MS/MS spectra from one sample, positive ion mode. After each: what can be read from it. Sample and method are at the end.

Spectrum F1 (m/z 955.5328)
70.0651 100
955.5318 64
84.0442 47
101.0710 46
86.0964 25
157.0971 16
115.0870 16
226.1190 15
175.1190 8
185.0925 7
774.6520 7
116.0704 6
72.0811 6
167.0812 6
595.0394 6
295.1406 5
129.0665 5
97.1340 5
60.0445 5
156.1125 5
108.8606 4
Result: By mass alone: 167.0812 C8H11N2O2+, 157.0971 C7H13N2O2+, 116.0704 C5H10NO2+, 115.0870 C5H11N2O+, 101.0710 C4H9N2O+, 86.0964 C5H12N+, 84.0442 C4H6NO+, 72.0811 C4H10N+, 70.0651 C4H8N+. Often a marker: 86.0964 (leucine or isoleucine immonium), 84.0442 (glutamate or glutamine fragment), 70.0651 (proline immonium); isomers are possible. Formula: undetermined. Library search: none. tR 211 s.

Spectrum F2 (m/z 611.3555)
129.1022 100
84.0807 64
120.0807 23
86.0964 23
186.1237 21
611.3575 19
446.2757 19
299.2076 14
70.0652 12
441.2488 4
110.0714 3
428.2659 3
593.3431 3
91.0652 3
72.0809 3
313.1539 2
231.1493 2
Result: Tentative composition C32H47N6O6+. Estimated probability 0.56. tR 247 s.
Peak assignments: 70.0652 C4H8N+; 84.0807 C5H10N+; 86.0964 C5H12N+; 120.0807 C8H10N+; 129.1022 C6H13N2O+; 186.1237 C8H16N3O2+; 299.2076 C14H27N4O3+; 446.2757 C23H36N5O4+; 611.3575 precursor
Ranked candidates for C32H46N6O6 [M+H]+: 0.10 CCC(C)C(NC(=O)C(N)Cc1ccccc1)C(=O)NC(CCCCN)C(=O)NC(Cc1ccccc1)C(=O)NCC(=O)O; 0.06 CCC(C)C(NC(=O)C(Cc1ccccc1)NC(=O)C(N)CCCCN)C(=O)NC(Cc1ccccc1)C(=O)NCC(=O)O; 0.04 CCC(C)C(NC(=O)C(Cc1ccccc1)NC(=O)C(CCCCN)NC(=O)C(N)Cc1ccccc1)C(=O)NCC(=O)O; 0.04 CCC(C)C(N)C(=O)NC(Cc1ccccc1)C(=O)NC(Cc1ccccc1)C(=O)NC(CCCCN)C(=O)NCC(=O)O; 0.76 none of these

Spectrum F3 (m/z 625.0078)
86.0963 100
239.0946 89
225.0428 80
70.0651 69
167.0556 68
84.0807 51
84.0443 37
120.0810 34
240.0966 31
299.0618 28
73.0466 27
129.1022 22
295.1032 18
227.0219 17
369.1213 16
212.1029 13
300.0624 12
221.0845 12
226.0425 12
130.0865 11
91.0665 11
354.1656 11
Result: By mass alone: 130.0865 C6H12NO2+, 129.1022 C6H13N2O+, 120.0810 C8H10N+, 86.0963 C5H12N+, 84.0807 C5H10N+, 84.0443 C4H6NO+, 70.0651 C4H8N+. Often a marker: 120.0810 (phenylalanine immonium), 86.0963 (leucine or isoleucine immonium), 84.0807 (lysine or pipecolate immonium); isomers are possible. Formula: undetermined. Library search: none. tR 265 s.

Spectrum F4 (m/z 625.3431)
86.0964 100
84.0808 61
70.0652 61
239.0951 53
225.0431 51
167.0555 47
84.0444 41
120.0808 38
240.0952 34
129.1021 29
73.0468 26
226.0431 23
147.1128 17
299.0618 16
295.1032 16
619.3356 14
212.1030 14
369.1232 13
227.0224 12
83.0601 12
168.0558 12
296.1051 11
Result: By mass alone: 168.0558 C10H6N3+, 147.1128 C6H15N2O2+, 129.1021 C6H13N2O+, 120.0808 C8H10N+, 86.0964 C5H12N+, 84.0808 C5H10N+, 84.0444 C4H6NO+, 83.0601 C4H7N2+, 70.0652 C4H8N+. Often a marker: 120.0808 (phenylalanine immonium), 86.0964 (leucine or isoleucine immonium), 84.0808 (lysine or pipecolate immonium); isomers are possible. Formula: undetermined. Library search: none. tR 265 s.

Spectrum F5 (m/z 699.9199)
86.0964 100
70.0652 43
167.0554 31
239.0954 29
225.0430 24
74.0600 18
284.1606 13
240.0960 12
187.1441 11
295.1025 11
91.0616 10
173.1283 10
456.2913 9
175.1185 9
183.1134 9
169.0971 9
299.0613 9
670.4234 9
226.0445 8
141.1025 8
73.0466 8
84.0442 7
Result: By mass alone: 173.1283 C8H17N2O2+, 169.0971 C8H13N2O2+, 141.1025 C7H13N2O+, 86.0964 C5H12N+, 84.0442 C4H6NO+, 74.0600 C3H8NO+, 70.0652 C4H8N+. Often a marker: 86.0964 (leucine or isoleucine immonium), 70.0652 (proline immonium); isomers are possible. Formula: undetermined. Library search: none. tR 273 s.

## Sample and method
Species: Mus musculus
Acquired on: Q Exactive
This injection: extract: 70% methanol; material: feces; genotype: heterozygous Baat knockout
Title: BAAT knockout mouse metabolome
